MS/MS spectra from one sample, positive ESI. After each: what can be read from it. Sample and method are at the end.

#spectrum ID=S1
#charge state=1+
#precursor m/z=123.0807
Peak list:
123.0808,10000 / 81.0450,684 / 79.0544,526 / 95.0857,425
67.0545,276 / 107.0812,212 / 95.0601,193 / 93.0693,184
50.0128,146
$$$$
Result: Likely formula C8H10O ([M+H]+, ion C8H11O+). Estimated probability 0.91. Retention 0.6 min.
Peak formulas, by exact mass: m/z 67.0545 C5H7+ loss of C3H4O; m/z 79.0544 C6H7+ loss of C2H4O; m/z 93.0693 C7H9+ loss of CH2O; m/z 95.0857 C7H11+ loss of CO

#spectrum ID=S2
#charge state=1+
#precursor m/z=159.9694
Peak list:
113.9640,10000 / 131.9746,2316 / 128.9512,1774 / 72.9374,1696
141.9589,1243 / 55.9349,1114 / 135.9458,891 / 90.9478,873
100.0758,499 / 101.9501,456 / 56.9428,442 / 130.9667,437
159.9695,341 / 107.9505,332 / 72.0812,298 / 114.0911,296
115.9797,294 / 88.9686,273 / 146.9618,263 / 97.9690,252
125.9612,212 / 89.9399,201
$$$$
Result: Likely inorganic or metal-containing ion. Estimated probability 0.80. Retention 0.7 min.

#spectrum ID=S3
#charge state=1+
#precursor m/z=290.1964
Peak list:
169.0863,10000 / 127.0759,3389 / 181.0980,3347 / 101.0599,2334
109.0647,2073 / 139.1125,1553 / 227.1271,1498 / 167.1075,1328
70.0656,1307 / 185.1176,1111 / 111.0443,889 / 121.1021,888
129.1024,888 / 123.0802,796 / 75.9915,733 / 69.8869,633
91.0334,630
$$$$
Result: Tentative composition C14H28NO5+. Much of the strong signal is not assigned to this ion. Retention 0.7 min.

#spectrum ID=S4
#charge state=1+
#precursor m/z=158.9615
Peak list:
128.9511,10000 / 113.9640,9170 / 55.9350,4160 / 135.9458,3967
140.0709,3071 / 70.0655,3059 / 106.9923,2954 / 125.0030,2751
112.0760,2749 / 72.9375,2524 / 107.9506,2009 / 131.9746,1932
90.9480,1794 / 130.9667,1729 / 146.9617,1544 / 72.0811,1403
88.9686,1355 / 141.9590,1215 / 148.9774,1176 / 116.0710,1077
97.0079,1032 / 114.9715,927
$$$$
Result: Likely inorganic or metal-containing ion. Estimated probability 0.80. Retention 0.7 min.

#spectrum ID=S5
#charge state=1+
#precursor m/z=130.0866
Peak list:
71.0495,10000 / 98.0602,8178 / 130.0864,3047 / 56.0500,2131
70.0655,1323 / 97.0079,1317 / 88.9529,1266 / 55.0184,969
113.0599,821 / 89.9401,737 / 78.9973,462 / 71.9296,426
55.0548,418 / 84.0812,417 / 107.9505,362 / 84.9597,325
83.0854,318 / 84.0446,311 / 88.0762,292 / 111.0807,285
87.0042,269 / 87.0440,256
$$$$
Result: Likely formula C6H11NO2 ([M+H]+, ion C6H12NO2+). Estimated probability 0.77. Retention 0.7 min.
Peak formulas, by exact mass: m/z 55.0184 C3H3O+ loss of C3H9NO; m/z 55.0548 C4H7+ loss of C2H5NO2; m/z 56.0500 C3H6N+ loss of C3H6O2; m/z 70.0655 C4H8N+ loss of C2H4O2; m/z 71.0495 C4H7O+ loss of C2H5NO; m/z 84.0812 C5H10N+ loss of CH2O2; m/z 98.0602 C5H8NO+ loss of CH4O; m/z 113.0599 C6H9O2+ loss of NH3; m/z 130.0864 precursor

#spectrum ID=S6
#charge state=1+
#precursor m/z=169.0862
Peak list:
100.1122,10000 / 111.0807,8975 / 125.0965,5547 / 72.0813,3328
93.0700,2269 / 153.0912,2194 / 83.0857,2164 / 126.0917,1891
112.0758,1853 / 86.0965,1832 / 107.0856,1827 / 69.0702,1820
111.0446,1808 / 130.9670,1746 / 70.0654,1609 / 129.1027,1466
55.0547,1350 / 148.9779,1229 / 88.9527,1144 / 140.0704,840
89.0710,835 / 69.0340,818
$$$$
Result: Precursor loses CO2 to 125.0965, C3H2O3 to 83.0857. Fragments with one fitting formula: 140.0704 C7H10NO2+, 125.0965 C8H13O+, 112.0758 C6H10NO+, 111.0807 C7H11O+, 111.0446 C6H7O2+, 107.0856 C8H11+, 93.0700 C7H9+, 89.0710 C3H9N2O+, 83.0857 C6H11+, 69.0702 C5H9+, 69.0340 C4H5O+, 55.0547 C4H7+. Retention 0.7 min.

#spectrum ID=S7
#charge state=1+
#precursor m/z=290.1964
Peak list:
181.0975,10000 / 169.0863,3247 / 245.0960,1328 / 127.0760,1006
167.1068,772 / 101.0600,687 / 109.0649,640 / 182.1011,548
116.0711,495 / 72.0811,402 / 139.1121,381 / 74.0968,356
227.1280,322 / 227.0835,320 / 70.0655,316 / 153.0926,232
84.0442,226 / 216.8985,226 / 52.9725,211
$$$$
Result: Tentative composition C14H28NO5+. The call may need more than this one scan. Much of the strong signal is not assigned to this ion. Retention 0.6 min.

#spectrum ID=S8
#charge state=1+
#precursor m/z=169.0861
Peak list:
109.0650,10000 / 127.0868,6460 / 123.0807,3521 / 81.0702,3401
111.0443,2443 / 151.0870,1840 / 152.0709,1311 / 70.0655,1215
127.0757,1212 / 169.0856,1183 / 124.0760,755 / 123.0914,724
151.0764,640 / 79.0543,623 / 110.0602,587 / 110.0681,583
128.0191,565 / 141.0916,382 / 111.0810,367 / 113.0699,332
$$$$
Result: Precursor loses C2H2O to 127.0757, C2H4O2 to 109.0650. Fragments with one fitting formula: 127.0868 C6H11N2O+, 127.0757 C7H11O2+, 124.0760 C7H10NO+, 111.0443 C6H7O2+, 110.0602 C6H8NO+, 109.0650 C7H9O+, 81.0702 C6H9+, 79.0543 C6H7+. Retention 0.7 min.

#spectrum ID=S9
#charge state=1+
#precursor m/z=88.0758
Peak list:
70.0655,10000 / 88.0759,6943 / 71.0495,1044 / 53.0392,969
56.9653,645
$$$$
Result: Composition C4H10NO+; not identified further. This scan alone may not settle the call. Estimated probability 0.98. Retention 0.7 min.
Peak formulas, by exact mass: m/z 53.0392 C4H5+ loss of H2O + NH3; m/z 70.0655 C4H8N+ loss of H2O; m/z 71.0495 C4H7O+ loss of NH3; m/z 88.0759 precursor

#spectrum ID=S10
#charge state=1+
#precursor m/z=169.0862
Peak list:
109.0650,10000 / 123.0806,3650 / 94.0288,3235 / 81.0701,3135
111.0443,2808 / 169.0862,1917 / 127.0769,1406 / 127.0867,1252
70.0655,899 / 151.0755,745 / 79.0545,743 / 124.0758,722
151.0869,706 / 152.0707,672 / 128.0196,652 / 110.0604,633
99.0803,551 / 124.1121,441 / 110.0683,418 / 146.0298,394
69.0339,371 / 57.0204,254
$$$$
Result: Likely formula C9H12O3 ([M+H]+, ion C9H13O3+). Estimated probability 0.79. Retention 0.7 min.
Candidates for C9H12O3 [M+H]+, with the chance of each: 0.06 3-methyl-2-(3-oxobutyl)-2H-furan-5-one, CC(=O)CCC1OC(=O)C=C1C; 0.05 3,5-dimethyl-5-(2-oxopropyl)furan-2-one, CC(=O)CC1(C)C=C(C)C(=O)O1; 0.03 2-(3-oxobutyl)cyclopentane-1,3-dione, CC(=O)CCC1C(=O)CCC1=O; 0.03 CC(=O)CCC1=C(C)COC1=O (in silico); 0.83 not listed
Peak formulas, by exact mass: m/z 79.0545 C6H7+ loss of C3H6O3; m/z 81.0701 C6H9+ loss of C3H4O3; m/z 99.0803 C6H11O+ loss of C3H2O2; m/z 109.0650 C7H9O+ loss of C2H4O2; m/z 111.0443 C6H7O2+ loss of C3H6O; m/z 151.0755 C9H11O2+ loss of H2O; m/z 169.0862 precursor

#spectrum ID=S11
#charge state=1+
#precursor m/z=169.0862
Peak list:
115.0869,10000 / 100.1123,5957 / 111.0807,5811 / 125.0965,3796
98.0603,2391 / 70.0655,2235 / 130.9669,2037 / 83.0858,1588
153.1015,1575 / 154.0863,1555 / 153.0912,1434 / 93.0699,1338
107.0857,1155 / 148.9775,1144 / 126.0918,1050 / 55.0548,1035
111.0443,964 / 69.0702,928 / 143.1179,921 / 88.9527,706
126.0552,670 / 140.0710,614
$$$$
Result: Precursor loses CO2 to 125.0965, C3H2O3 to 83.0858. Fragments with one fitting formula: 140.0710 C7H10NO2+, 126.0552 C6H8NO2+, 125.0965 C8H13O+, 115.0869 C5H11N2O+, 111.0807 C7H11O+, 111.0443 C6H7O2+, 107.0857 C8H11+, 98.0603 C5H8NO+, 93.0699 C7H9+, 83.0858 C6H11+, 69.0702 C5H9+, 55.0548 C4H7+. Retention 0.6 min.

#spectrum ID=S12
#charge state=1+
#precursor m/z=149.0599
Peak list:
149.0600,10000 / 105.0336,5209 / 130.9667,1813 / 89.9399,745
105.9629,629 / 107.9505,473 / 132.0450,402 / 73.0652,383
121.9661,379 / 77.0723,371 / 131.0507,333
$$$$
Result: Tentatively Cinnamic acid, O=C(O)C=Cc1ccccc1 (C9H8O2, [M+H]+). Estimated probability 0.56. Retention 0.6 min.
Candidates for C9H8O2 [M+H]+, with the chance of each: 0.56 Cinnamic acid, O=C(O)C=Cc1ccccc1; 0.13 Vinyl benzoate, C=COC(=O)c1ccccc1; 0.31 not listed
Peak formulas, by exact mass: m/z 105.0336 C7H5O+ loss of C2H4O; m/z 149.0600 precursor

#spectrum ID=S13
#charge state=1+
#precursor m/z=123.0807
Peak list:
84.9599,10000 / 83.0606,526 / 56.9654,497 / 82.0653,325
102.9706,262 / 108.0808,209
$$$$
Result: Tentative composition C8H11O+. May be an in-source fragment. Much of the strong signal is not assigned to this ion. Retention 0.7 min.

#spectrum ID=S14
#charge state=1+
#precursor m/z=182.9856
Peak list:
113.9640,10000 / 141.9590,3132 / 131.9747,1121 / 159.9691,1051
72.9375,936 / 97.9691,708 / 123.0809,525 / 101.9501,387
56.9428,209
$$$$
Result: Likely inorganic or metal-containing ion. Estimated probability 0.80. Retention 0.7 min.

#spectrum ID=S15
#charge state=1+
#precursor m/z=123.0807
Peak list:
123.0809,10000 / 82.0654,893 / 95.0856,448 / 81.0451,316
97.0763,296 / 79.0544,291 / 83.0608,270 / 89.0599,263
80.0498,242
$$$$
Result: Composition C8H11O+; not identified further. This scan alone may not settle the call. Retention 0.6 min.

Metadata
Organism or sample type: Homo sapiens
MS platform: Q Exactive
Study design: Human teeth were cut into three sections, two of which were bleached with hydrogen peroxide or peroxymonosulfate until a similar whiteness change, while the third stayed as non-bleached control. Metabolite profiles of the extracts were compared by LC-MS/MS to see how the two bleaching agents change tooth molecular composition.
This injection: method: C18 LC-MS/MS positive mode DDA, Q Exactive; treatment: peroxymonosulfate bleaching; material: tooth crown (enamel and dentin)
Study: phase 3 300 human teeth samples
Accession: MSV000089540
